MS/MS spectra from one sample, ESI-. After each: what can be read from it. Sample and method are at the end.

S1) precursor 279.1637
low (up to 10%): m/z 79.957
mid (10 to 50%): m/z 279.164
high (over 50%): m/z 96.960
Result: Reads as calcium adduct ion (CaC15H27O2-). Estimated probability 0.83.

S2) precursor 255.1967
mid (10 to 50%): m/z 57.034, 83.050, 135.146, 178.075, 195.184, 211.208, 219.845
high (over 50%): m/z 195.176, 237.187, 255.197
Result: Ion formula C15H27O3-; adduct and structure open.

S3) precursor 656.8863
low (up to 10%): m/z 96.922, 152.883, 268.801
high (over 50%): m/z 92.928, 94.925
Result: Likely inorganic or metal-containing ion. Estimated probability 0.80.

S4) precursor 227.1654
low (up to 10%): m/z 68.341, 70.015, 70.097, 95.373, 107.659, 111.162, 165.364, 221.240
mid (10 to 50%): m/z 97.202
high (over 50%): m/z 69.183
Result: Ion formula C13H23O3-; adduct and structure open. Much of the strong signal is not assigned to this ion.

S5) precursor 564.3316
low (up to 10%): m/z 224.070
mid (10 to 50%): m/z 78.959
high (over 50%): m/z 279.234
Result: Ion C27H51NO9P-, likely [M+HCOO]- of C26H50NO7P; structure open. Likely class: Glycerophospholipids. Estimated probability 0.95.
Assigned peaks: 78.959 O3P-; 224.070 C7H15NO5P-; 279.234 C18H31O2-

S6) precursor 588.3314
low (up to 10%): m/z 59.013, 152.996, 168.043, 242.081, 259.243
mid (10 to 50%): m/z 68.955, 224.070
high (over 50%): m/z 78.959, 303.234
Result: Probably LPC 20:4, C28H50NO7P, as [M+HCOO]-. Estimated probability 0.77.
Assigned peaks: 59.013 C2H3O2-; 78.959 O3P-; 152.996 C3H6O5P-; 168.043 C4H11NO4P-; 224.070 C7H15NO5P-; 259.243 C19H31-

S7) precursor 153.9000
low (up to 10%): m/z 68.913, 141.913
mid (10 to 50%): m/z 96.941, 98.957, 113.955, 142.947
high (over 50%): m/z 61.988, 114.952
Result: Likely inorganic or metal-containing ion. Estimated probability 0.80.

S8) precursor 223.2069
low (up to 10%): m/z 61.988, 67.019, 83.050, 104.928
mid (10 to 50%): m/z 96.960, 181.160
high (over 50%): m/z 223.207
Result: Ion C15H27O-, likely [M-H]- of C15H28O; structure open.

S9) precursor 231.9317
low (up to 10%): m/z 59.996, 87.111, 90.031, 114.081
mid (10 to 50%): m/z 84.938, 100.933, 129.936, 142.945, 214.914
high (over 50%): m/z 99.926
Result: Likely inorganic or metal-containing ion. Estimated probability 0.80.

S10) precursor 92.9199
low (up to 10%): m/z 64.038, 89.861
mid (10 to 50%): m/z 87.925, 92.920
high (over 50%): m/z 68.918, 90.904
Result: Likely inorganic or metal-containing ion. Estimated probability 0.65.

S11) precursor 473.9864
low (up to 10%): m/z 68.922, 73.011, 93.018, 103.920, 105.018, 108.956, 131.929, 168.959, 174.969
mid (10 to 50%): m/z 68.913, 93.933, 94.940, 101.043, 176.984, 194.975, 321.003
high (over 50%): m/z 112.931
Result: Likely inorganic or metal-containing ion. Estimated probability 0.80.

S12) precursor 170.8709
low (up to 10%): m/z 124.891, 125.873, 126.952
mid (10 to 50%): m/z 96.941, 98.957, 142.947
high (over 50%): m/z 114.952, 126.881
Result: Likely inorganic or metal-containing ion. Estimated probability 0.80.

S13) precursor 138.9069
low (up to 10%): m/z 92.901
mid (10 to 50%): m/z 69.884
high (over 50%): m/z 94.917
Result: Likely inorganic or metal-containing ion. Estimated probability 0.65.

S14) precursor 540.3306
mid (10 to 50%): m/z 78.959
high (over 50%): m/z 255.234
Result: Probably LPC 16:0, C24H50NO7P, as [M+HCOO]-. Estimated probability 0.75.
Assigned peaks: 78.959 O3P-; 255.234 C16H31O2-

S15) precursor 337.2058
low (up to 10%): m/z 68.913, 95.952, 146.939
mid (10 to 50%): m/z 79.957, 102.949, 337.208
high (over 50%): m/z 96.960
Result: Likely 2-tetradecoxyethyl hydrogen sulfate, CCCCCCCCCCCCCCOCCOS(=O)(=O)O or a close isomer (C16H34O5S, [M-H]-). Likely class: Organic sulfuric acids and derivatives. Estimated probability 0.78.
Possible structures for C16H34O5S [M-H]- (probability): 2-tetradecoxyethyl hydrogen sulfate, CCCCCCCCCCCCCCOCCOS(=O)(=O)O, p=0.78; not listed, p=0.22
Assigned peaks: 96.960 HO4S-; 337.208 C16H33O5S- precursor

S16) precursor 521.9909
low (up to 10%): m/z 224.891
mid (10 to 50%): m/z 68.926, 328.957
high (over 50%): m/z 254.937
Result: Likely inorganic or metal-containing ion. Estimated probability 0.80.

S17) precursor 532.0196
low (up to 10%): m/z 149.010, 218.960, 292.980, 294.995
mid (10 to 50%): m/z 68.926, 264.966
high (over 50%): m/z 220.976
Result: Likely inorganic or metal-containing ion. Estimated probability 0.80.

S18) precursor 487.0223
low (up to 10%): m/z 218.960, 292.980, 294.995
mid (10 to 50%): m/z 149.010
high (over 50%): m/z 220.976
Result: Likely inorganic or metal-containing ion. Estimated probability 0.80.

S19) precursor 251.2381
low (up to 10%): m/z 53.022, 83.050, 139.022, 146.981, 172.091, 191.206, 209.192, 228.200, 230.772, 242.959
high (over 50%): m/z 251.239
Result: Losses from the precursor: C3H6 to 209.192. Formula: undetermined. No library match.

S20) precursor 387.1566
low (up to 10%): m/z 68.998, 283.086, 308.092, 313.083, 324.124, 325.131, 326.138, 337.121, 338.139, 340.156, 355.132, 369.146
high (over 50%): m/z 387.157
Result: Ion C20H23N2O6-, likely [M-H]- of C20H24N2O6; structure open. Estimated probability 0.76.
Assigned peaks: 68.998 C3HO2-; 308.092 C18H14NO4- (C2H9NO2 lost); 313.083 C16H13N2O5- (C4H10O lost); 324.124 C19H18NO4- (CH5NO2 lost); 325.131 C19H19NO4-•; 369.146 C20H21N2O5- (H2O lost); 387.157 C20H23N2O6- precursor

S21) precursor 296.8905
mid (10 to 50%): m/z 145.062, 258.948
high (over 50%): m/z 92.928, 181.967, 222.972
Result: Likely inorganic or metal-containing ion. Estimated probability 0.65.

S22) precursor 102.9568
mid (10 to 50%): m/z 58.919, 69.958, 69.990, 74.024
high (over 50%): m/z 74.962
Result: Likely inorganic or metal-containing ion. Estimated probability 0.65.

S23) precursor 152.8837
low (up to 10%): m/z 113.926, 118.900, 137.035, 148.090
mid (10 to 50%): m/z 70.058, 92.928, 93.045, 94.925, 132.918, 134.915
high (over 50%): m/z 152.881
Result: Likely inorganic or metal-containing ion. Estimated probability 0.65.

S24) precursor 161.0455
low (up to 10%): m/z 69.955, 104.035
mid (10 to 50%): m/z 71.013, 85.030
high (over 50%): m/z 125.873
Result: Ion C6H9O5-, likely [M-H]- of C6H10O5; structure open.

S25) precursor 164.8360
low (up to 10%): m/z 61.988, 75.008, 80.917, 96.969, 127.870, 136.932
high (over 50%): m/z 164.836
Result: Likely inorganic or metal-containing ion. Estimated probability 0.65.
